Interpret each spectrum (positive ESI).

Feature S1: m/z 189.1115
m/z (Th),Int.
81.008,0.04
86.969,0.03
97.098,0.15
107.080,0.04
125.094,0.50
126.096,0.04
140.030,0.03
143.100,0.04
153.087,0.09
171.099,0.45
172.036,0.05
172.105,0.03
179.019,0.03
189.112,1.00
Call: Composition C9H17O4+; not identified further. This scan alone may not settle the call. Retention time: 169 s.

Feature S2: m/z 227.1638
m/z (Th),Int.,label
99.039,0.12,
99.076,0.10,
109.098,0.35,
123.078,0.23,
125.093,0.10,
127.109,0.51,
149.131,0.09,C11H17+ loss of C2H6O3
151.110,0.33,C10H15O+ loss of C3H8O2
167.143,0.15,C11H19O+ loss of C2H4O2
169.121,0.11,C10H17O2+ loss of C3H6O
191.142,0.19,C13H19O+ loss of 2 H2O
209.153,1.00,C13H21O2+ loss of H2O
210.156,0.13,
227.163,0.35,C13H23O3+ (precursor)
Call: C13H23O3+; most likely C13H22O3 as [M+H]+. No structure assigned. This scan alone may not settle the call. Retention time: 165 s.

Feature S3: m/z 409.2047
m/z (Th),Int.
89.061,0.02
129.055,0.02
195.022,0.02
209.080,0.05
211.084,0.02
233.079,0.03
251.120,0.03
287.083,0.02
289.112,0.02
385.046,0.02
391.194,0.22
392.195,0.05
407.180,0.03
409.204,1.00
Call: Mass differences fit H2O to 391.194. Tentative formulas, best first: C23H26FN4O2+, score 0.58. The first would be C23H25FN4O2 as [M+H]+. Under C23H26FN4O2+: fragment formulas: 391.194 C23H24FN4O+, 289.112 C19H14FN2+, 287.083 C20H12FO+, 233.079 C14H9N4+, 211.084 C13H11N2O+, 209.080 C12H9N4+, 129.055 C4H6FN4+. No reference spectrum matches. Retention time: 140 s.

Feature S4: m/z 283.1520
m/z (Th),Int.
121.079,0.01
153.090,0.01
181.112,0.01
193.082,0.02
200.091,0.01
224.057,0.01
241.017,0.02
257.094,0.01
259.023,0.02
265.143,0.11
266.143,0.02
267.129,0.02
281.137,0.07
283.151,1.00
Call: Ion formula probably C15H23O5+. This scan alone may not settle the call. Retention time: 146 s.

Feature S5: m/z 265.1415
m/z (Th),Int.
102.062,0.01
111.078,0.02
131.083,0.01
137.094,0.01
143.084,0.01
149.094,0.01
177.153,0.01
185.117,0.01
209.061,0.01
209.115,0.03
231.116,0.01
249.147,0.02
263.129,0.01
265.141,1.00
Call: Composition C15H21O4+; not identified further. This scan alone may not settle the call. Retention time: 170 s.

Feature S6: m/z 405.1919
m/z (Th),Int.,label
163.075,0.15,C10H11O2+
167.069,1.00,C9H11O3+
168.071,0.10,
173.059,0.04,
177.093,0.05,
193.086,0.39,C11H13O3+
233.118,0.06,C14H17O3+ loss of C8H12O4
237.112,0.08,C13H17O4+ loss of C9H12O3
295.137,0.04,
323.126,0.08,C20H19O4+ loss of C2H10O3
355.157,0.18,
387.184,0.23,
388.194,0.06,
405.191,0.37,C22H29O7+ (precursor)
Call: C22H29O7+; most likely C22H28O7 as [M+H]+. No structure assigned. Retention time: 162 s.
Chance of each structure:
5,5'-Dimethoxysecoisolariciresinol, COc1cc(CC(CO)C(CO)Cc2cc(OC)c(O)c(OC)c2)cc(OC)c1O as [M+H-H2O]+ (0.08)
COc1cc(CC2COCC2Cc2cc(OC)c(O)c(OC)c2)cc(OC)c1O as [M+H]+ (in silico) (0.07)
COc1cc(CCC(=O)CC(O)CCc2cc(OC)c(O)c(OC)c2)ccc1O as [M+H]+ (0.04)
COc1cc(CCC2CC(O)CC(c3cc(OC)c(O)c(OC)c3)O2)ccc1O as [M+H]+ (0.04)
something else (0.77)

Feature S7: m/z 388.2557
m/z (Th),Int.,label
89.057,0.21,
123.076,0.09,
133.085,0.35,C6H13O3+
161.133,0.10,C12H17+
165.126,0.09,C11H17O+
177.112,0.18,C8H17O4+
189.128,0.09,C13H17O+ loss of C3H21NO8
207.136,0.68,C13H19O2+ loss of C3H19NO7
208.142,0.09,
283.169,0.09,
327.199,0.09,C14H31O8+ loss of C2H7NO
371.228,1.00,C16H35O9+ loss of NH3
372.232,0.07,
388.254,0.19,C16H38NO9+ (precursor)
Call: Likely Octaethylene glycol, OCCOCCOCCOCCOCCOCCOCCOCCO (C16H34O9, [M+NH4]+). Likely class: Organooxygen compounds. Retention time: 143 s.
Chance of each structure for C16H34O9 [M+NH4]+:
Octaethylene glycol, OCCOCCOCCOCCOCCOCCOCCOCCO (0.82)
something else (0.18)

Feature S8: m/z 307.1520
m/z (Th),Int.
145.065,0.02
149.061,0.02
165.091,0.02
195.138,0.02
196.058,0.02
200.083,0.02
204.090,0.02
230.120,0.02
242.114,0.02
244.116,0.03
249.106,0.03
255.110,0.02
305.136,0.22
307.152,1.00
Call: Ion formula probably C15H24NaO5+. This scan alone may not settle the call. Retention time: 170 s.

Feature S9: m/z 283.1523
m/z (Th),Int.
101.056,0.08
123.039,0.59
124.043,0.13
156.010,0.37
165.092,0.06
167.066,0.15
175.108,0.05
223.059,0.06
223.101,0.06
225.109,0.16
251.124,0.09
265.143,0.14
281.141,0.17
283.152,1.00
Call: Ion formula probably C15H23O5+. This scan alone may not settle the call. Retention time: 160 s.

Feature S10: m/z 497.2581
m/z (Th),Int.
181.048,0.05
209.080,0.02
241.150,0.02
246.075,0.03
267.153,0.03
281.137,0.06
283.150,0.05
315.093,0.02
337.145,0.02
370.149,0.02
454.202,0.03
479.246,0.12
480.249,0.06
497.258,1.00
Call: Mass differences fit H2O to 479.246. Tentative formulas, best first: C21H38N4NaO8+, score 0.14. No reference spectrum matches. Retention time: 147 s.

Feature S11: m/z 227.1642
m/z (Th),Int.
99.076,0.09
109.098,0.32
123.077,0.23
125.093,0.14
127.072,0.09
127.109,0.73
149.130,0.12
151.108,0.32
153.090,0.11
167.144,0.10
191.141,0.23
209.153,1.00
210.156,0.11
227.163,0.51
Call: Composition C13H23O3+; not identified further. This scan alone may not settle the call. Retention time: 164 s.

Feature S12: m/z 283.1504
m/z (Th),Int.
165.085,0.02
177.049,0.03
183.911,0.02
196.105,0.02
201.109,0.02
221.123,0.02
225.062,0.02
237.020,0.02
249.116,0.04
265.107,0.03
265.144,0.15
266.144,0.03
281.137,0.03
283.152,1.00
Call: Ion formula probably C13H24NaO5+. This scan alone may not settle the call. Retention time: 150 s.

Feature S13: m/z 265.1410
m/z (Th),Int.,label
127.065,0.02,
143.087,0.03,C11H11+ loss of C4H10O4
149.099,0.03,
156.069,0.03,
159.077,0.03,
173.094,0.03,C12H13O+ loss of C3H8O3
186.070,0.02,
187.070,0.04,
209.107,0.03,
234.128,0.03,
249.110,0.46,C14H17O4+ loss of CH4
249.151,0.03,
250.076,0.03,
265.141,1.00,C15H21O4+ (precursor)
Call: Composition C15H21O4+; not identified further. This scan alone may not settle the call. Retention time: 159 s.
Chance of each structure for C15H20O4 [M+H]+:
14-Hydroxy-Parthenolide, C=C1C(=O)OC2C1CCC(CO)=CCCC1(C)OC21 (0.12)
Coronopilin, C=C1C(=O)OC2C1CCC(C)C1(O)CCC(=O)C21C (0.07)
something else (0.81)

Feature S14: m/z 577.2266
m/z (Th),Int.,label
151.039,0.02,C8H7O3+
265.142,0.03,
267.158,0.19,
268.150,0.03,
294.145,0.02,
313.101,0.02,
335.159,0.02,C20H24NaO3+
337.109,0.11,
337.152,0.02,
365.141,0.03,
367.210,0.02,
406.194,0.02,
407.213,0.02,
577.227,1.00,
Call: C27H38NaO12+; most likely C27H38O12 as [M+Na]+. No structure assigned. Another ion of the same compound would help confirm this. Retention time: 163 s.

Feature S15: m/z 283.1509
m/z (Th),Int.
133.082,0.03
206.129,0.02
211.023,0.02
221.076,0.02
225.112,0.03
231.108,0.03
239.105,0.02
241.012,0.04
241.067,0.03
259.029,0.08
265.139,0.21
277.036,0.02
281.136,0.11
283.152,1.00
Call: Ion formula probably C15H23O5+. This scan alone may not settle the call. Retention time: 145 s.

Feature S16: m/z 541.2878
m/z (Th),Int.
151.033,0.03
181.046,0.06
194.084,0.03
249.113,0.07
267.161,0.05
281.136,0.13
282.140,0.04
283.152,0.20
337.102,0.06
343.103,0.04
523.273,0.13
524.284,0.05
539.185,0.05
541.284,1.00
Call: Mass differences fit H2O to 523.273. Tentative formulas, best first: C30H41N2O7+, score 0.14. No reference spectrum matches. Retention time: 149 s.

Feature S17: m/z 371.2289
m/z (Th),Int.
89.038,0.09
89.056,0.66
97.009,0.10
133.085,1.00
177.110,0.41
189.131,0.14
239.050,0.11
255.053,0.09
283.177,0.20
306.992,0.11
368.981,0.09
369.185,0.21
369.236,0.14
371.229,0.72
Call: Composition C16H35O9+; not identified further. This scan alone may not settle the call. Retention time: 144 s.

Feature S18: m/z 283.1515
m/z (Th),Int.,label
123.080,0.02,C8H11O+ loss of C7H12O4
151.084,0.02,
163.074,0.02,C10H11O2+ loss of C5H12O3
179.115,0.01,
205.122,0.02,C13H17O2+ loss of C2H6O3
206.064,0.01,
248.133,0.02,
249.113,0.02,C14H17O4+ loss of CH6O
251.135,0.01,
265.140,0.15,C15H21O4+ loss of H2O
266.141,0.04,
267.138,0.02,
281.137,0.10,
283.151,1.00,C15H23O5+ (precursor)
Call: Ion formula probably C15H23O5+. This scan alone may not settle the call. Retention time: 147 s.
Chance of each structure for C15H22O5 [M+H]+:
artemisinin, CC1CCC2C(C)C(=O)OC3OC4(C)CCC1C32OO4 (0.11)
11-O-debenzoyltashironin, CC1CCC2(O)C13CC(=O)C1(C)C(O)(OCC21C)C3O (0.05)
C=C1C(O)OC2OC3(C)CCC4C(C)CCC1C24OO3 (0.04)
something else (0.80)

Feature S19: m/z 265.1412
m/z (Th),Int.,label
105.031,0.02,
152.983,0.02,
157.087,0.02,C8H13O3+ loss of C7H8O
159.116,0.02,C12H15+ loss of C3H6O4
197.092,0.02,
207.099,0.37,C12H15O3+ loss of C3H6O
208.102,0.03,
229.109,0.02,
231.119,0.02,
236.069,0.02,
247.126,0.02,
249.119,0.02,
249.143,0.03,
265.141,1.00,C15H21O4+ (precursor)
Call: Ion formula probably C15H21O4+. This scan alone may not settle the call. Retention time: 154 s.
Chance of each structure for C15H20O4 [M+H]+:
Michelenolide, C=C1C(=O)OC2C1CCC1(C)OC1CCC1(C)OC21 (0.15)
11,13-Dehydroeriolin, C=C1C(=O)OC2CC3(C)OC3CCC3(C)OC3CC12 (0.05)
something else (0.80)

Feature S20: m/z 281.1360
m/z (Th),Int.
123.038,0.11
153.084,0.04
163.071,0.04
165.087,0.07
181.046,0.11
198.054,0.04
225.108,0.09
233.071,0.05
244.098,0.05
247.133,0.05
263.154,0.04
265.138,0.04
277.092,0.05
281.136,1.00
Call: Ion formula probably C15H21O5+. This scan alone may not settle the call. Retention time: 159 s.

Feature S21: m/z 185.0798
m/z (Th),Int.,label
97.068,0.02,
121.064,0.02,C8H9O+ loss of CH2O2 + H2O
123.080,0.02,C8H11O+ loss of CH2O3
125.057,0.05,
139.036,0.09,
149.093,0.03,
153.054,0.43,C8H9O3+ loss of CH4O
154.060,0.16,
155.068,0.04,C8H11O3+ loss of CH2O
169.087,0.02,
173.053,0.02,
180.022,0.02,
183.058,0.02,
185.080,1.00,C9H13O4+ (precursor)
Call: Likely 3,4,5-Trimethoxyphenol, COc1cc(O)cc(OC)c1OC or a close isomer (C9H12O4, [M+H]+). Likely class: Phenols. Retention time: 137 s.
Chance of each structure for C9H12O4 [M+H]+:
3,4,5-Trimethoxyphenol, COc1cc(O)cc(OC)c1OC (0.33)
2,4,5-trimethoxyphenol, COc1cc(OC)c(OC)cc1O (0.15)
2,3,5-trimethoxyphenol, COc1cc(O)c(OC)c(OC)c1 (0.04)
2,4,6-Trimethoxyphenol, COc1cc(OC)c(O)c(OC)c1 (0.04)
something else (0.44)

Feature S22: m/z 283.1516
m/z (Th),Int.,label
121.053,0.02,
151.076,0.02,C9H11O2+ loss of C6H12O3
165.078,0.01,
167.096,0.02,
169.094,0.02,
203.101,0.02,
207.103,0.02,
210.003,0.01,
252.100,0.01,
265.141,0.17,C15H21O4+ loss of H2O
265.175,0.02,
266.148,0.01,
281.141,0.02,
283.151,1.00,C15H23O5+ (precursor)
Call: Ion formula probably C15H23O5+. This scan alone may not settle the call. Retention time: 146 s.
Chance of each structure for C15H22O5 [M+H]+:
artemisinin, CC1CCC2C(C)C(=O)OC3OC4(C)CCC1C32OO4 (0.11)
11-O-debenzoyltashironin, CC1CCC2(O)C13CC(=O)C1(C)C(O)(OCC21C)C3O (0.05)
C=C1C(O)OC2OC3(C)CCC4C(C)CCC1C24OO3 (0.04)
something else (0.80)

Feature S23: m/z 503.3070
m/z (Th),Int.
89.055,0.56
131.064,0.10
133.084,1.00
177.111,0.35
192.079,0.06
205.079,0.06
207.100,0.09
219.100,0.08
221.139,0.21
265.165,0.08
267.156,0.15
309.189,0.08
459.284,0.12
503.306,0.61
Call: Composition C22H47O12+; not identified further. This scan alone may not settle the call. Some main peaks are unassigned, so the spectrum may be mixed. Retention time: 153 s.

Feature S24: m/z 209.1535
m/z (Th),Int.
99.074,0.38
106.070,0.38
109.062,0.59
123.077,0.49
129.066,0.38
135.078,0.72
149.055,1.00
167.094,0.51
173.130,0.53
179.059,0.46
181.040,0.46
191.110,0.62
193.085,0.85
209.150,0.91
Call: Ion formula probably C13H21O2+. This scan alone may not settle the call. Retention time: 154 s.

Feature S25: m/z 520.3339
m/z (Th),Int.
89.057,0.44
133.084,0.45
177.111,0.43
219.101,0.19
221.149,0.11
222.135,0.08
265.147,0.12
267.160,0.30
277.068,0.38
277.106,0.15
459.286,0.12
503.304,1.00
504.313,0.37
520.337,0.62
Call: Mass differences fit NH3 to 503.304. Tentative formulas, best first: C28H46N3O6+, score 0.22. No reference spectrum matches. Retention time: 154 s.

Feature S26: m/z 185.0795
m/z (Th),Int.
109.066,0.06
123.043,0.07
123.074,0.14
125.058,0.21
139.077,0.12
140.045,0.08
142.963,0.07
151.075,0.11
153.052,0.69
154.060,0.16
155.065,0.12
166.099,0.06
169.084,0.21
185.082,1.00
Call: C9H13O4+; most likely C9H12O4 as [M+H]+. No structure assigned. Retention time: 138 s.

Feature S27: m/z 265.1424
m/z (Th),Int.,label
121.097,0.05,
161.059,0.02,C10H9O2+ loss of C5H12O2
161.093,0.05,
177.094,0.04,
189.088,0.06,C12H13O2+ loss of C3H8O2
198.058,0.03,
205.085,0.03,C12H13O3+ loss of C3H8O
207.097,0.03,
231.100,0.04,C14H15O3+ loss of CH6O
236.052,0.03,
247.099,0.03,
249.111,0.31,C14H17O4+ loss of CH4
249.149,0.03,
265.141,1.00,C15H21O4+ (precursor)
Call: Ion formula probably C15H21O4+. Retention time: 160 s.

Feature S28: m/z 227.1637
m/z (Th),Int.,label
99.040,0.14,
109.098,0.38,
119.082,0.09,
123.075,0.12,
127.109,0.47,
133.097,0.15,
151.110,0.44,C10H15O+ loss of C3H8O2
167.143,0.16,C11H19O+ loss of C2H4O2
169.120,0.23,C10H17O2+ loss of C3H6O
173.130,0.09,C13H17+ loss of 3 H2O
191.142,0.15,C13H19O+ loss of 2 H2O
209.154,1.00,C13H21O2+ loss of H2O
210.159,0.09,
227.164,0.24,C13H23O3+ (precursor)
Call: C13H23O3+; most likely C13H22O3 as [M+H]+. No structure assigned. This scan alone may not settle the call. Retention time: 162 s.

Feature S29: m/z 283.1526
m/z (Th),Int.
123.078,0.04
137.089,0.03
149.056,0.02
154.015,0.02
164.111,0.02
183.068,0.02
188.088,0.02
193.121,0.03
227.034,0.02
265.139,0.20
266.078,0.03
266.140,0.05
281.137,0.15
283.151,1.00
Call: Ion formula probably C15H23O5+. This scan alone may not settle the call. Retention time: 148 s.

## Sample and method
Organism or sample type: Homo sapiens
Acquired on: maXis
Clinical group: healthy
Material: skin
Title: DrugMetabolism
Keywords: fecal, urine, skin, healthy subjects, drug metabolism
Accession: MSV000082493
